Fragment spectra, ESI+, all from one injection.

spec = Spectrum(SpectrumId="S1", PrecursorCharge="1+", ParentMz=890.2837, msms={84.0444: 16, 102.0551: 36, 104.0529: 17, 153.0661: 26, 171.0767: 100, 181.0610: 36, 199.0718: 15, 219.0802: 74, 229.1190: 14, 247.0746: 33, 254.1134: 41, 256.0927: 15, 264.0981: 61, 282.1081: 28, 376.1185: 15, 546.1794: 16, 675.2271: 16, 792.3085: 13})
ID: Mass differences fit H3PO4 to 792.3085. By mass alone: 171.0767 C7H11N2O3+, 153.0661 C7H9N2O2+, 102.0551 C4H8NO2+, 84.0444 C4H6NO+. Formula: undetermined. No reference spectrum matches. RT = 1.9 min

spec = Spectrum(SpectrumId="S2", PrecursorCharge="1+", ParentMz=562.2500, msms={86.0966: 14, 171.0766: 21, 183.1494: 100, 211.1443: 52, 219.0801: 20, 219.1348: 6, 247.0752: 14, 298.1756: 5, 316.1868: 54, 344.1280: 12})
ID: By mass alone: 171.0766 C7H11N2O3+, 86.0966 C5H12N+. Formula: undetermined. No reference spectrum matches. RT = 1.9 min

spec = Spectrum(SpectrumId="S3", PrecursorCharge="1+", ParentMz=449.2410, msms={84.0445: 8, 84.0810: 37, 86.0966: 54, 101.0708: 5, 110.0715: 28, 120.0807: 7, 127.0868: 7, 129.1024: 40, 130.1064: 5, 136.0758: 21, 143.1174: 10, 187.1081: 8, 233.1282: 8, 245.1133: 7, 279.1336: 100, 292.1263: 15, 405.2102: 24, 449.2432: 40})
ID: Tentative composition C22H33N4O6+. Estimated probability 0.58. RT = 1.9 min.
Annotated peaks: 449.2432 precursor; 279.1336 C14H19N2O4+ loss of C8H14N2O2; 245.1133 C10H17N2O5+; 233.1282 C13H17N2O2+; 187.1081 C8H15N2O3+; 143.1174 C7H15N2O+; 136.0758 C8H10NO+; 129.1024 C6H13N2O+; 127.0868 C6H11N2O+; 120.0807 C8H10N+; 110.0715 C5H8N3+; 101.0708 C4H9N2O+; 86.0966 C5H12N+; 84.0810 C5H10N+; 84.0445 C4H6NO+

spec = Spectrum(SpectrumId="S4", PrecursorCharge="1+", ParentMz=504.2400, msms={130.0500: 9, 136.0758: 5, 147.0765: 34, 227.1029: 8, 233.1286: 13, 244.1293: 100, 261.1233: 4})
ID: By mass alone: 147.0765 C5H11N2O3+, 130.0500 C5H8NO3+. Tentative formulas, best first: C18H38N3O13+, score 0.49. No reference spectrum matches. RT = 1.8 min

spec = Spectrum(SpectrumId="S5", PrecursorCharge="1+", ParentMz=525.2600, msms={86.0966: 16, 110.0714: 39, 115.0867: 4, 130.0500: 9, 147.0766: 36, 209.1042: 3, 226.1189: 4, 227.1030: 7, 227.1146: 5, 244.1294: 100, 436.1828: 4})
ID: By mass alone: 147.0766 C5H11N2O3+, 130.0500 C5H8NO3+, 110.0714 C5H8N3+, 86.0966 C5H12N+. Formula: undetermined. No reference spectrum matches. RT = 1.9 min

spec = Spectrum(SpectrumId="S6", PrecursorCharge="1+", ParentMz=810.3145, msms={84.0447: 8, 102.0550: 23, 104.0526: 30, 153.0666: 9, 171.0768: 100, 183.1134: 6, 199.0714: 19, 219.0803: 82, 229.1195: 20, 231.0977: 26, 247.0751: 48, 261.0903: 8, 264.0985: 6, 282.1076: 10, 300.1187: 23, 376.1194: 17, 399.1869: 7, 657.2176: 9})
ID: By mass alone: 171.0768 C7H11N2O3+, 102.0550 C4H8NO2+, 84.0447 C4H6NO+. Formula: undetermined. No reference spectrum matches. RT = 1.9 min

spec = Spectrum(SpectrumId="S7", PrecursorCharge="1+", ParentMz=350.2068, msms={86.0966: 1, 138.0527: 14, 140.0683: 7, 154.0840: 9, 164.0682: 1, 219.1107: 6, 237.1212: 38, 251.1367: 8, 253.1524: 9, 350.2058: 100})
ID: Ion C16H29N3NaO4+, likely [M+Na]+ of C16H29N3O4; structure open. Estimated probability 0.90. RT = 1.8 min.
Annotated peaks: 350.2058 precursor; 253.1524 C11H22N2NaO3+ loss of C5H7NO; 251.1367 C11H20N2NaO3+ loss of C5H9NO; 237.1212 C10H18N2NaO3+ loss of C6H11NO; 219.1107 C10H16N2NaO2+ loss of C6H13NO2; 154.0840 C6H13NNaO2+ loss of C10H16N2O2; 140.0683 C5H11NNaO2+; 138.0527 C5H9NNaO2+

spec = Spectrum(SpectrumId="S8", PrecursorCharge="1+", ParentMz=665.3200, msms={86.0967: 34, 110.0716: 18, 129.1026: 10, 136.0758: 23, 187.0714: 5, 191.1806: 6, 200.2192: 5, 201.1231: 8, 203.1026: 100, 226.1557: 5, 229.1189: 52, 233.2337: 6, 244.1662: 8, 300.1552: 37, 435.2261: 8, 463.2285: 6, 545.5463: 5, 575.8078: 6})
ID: By mass alone: 129.1026 C6H13N2O+, 86.0967 C5H12N+. Formula: undetermined. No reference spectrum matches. RT = 1.9 min

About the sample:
Organism or sample type: Bacillus subtilis
Instrument: Q Exactive
Medium: LB
Data set: Bacilus subtilis fungus interaction II
Keywords: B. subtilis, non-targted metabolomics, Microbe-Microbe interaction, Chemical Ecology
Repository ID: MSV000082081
